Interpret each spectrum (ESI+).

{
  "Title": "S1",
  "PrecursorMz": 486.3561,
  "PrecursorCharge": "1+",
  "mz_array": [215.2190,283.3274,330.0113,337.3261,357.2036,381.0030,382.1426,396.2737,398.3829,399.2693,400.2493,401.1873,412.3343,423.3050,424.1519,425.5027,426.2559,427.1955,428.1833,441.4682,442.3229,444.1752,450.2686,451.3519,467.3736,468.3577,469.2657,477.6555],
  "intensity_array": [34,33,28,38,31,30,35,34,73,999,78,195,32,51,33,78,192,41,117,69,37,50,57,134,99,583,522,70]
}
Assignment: Ion formula probably C30H48NO4+. A better scan would help confirm this. Some main peaks are unassigned, so the spectrum may be mixed. tR 33.8 min.

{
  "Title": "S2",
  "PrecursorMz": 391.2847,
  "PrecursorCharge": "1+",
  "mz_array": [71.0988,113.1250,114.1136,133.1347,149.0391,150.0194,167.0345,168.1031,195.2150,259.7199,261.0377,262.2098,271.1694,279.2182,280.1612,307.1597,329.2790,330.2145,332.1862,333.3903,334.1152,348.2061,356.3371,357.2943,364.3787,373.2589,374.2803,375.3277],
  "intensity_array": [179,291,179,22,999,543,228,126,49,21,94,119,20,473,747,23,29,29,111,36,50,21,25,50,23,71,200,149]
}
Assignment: Ion formula probably C24H39O4+. Some main peaks are unassigned, so the spectrum may be mixed. tR 33.8 min.

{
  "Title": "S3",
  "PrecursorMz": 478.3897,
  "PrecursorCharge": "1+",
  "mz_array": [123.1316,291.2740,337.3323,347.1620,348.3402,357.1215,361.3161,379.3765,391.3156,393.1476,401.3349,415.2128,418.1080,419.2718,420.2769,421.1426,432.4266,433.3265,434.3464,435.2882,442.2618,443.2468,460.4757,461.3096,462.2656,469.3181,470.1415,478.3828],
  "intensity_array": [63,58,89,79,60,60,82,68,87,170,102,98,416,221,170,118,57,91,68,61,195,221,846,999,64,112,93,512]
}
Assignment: Ion formula probably C29H52NO4+. A better scan would help confirm this. Some main peaks are unassigned, so the spectrum may be mixed. tR 33.9 min.

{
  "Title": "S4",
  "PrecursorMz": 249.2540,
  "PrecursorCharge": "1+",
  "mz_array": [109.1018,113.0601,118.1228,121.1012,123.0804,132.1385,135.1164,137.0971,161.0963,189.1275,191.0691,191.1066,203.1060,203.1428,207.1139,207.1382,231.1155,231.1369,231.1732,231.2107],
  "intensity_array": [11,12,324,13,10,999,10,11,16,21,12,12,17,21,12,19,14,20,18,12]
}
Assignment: Low-mass fragments fit 132.1385 C7H18NO+, 118.1228 C6H16NO+. tR 33.9 min.

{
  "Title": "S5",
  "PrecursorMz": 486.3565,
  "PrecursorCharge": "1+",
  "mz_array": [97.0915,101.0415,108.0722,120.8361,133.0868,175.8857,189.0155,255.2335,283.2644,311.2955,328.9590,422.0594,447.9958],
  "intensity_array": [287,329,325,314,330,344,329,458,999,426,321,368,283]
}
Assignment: Ion formula probably C30H48NO4+. A better scan would help confirm this. tR 33.9 min.

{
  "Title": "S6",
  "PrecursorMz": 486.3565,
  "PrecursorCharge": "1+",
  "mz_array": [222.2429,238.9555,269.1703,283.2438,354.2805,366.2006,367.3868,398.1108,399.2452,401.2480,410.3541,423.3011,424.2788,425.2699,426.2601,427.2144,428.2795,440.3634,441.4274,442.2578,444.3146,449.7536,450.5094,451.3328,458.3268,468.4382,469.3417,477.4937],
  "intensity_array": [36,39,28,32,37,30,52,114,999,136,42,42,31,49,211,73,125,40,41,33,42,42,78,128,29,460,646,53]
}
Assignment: Ion formula probably C30H48NO4+. A better scan would help confirm this. Some main peaks are unassigned, so the spectrum may be mixed. tR 33.9 min.

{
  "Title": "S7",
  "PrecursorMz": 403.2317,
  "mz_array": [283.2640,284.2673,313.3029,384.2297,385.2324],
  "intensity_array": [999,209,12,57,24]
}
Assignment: Ion formula probably C20H35O8+. A better scan would help confirm this. tR 33.9 min.

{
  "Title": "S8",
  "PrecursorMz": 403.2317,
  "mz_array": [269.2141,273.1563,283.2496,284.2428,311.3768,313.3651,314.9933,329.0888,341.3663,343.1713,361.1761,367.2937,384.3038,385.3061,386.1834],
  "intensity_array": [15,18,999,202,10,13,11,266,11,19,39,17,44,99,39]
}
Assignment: Ion formula probably C20H35O8+. A better scan would help confirm this. tR 34.0 min.

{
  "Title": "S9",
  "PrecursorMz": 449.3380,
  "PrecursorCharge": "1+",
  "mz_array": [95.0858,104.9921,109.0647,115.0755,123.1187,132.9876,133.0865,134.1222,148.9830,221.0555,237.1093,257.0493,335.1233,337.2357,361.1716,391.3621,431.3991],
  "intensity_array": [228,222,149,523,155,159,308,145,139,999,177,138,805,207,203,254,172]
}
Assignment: Ion formula probably C26H45N2O4+. A better scan would help confirm this. tR 34.0 min.

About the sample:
Source: Homo sapiens
Mass spectrometer: LTQ Velos ETD
Study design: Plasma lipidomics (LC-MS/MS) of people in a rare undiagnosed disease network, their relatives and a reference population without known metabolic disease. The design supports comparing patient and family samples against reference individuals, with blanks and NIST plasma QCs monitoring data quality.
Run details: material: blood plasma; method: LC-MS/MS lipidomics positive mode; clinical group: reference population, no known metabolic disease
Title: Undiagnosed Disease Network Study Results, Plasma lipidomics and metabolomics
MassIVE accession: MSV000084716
